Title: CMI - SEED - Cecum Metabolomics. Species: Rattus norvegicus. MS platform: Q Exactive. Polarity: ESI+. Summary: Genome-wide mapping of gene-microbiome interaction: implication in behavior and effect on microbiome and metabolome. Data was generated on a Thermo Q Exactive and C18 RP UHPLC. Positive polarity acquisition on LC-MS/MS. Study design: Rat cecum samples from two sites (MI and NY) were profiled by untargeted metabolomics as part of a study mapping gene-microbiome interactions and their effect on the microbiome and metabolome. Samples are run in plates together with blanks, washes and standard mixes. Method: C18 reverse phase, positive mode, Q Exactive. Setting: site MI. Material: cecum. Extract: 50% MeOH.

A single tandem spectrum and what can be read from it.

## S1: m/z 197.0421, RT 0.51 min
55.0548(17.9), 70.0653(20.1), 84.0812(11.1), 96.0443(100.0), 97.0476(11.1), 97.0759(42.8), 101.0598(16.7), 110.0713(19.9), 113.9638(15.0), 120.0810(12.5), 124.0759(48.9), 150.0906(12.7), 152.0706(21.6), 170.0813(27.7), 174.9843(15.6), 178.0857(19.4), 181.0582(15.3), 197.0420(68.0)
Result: By mass alone: 101.0598 C5H9O2+.
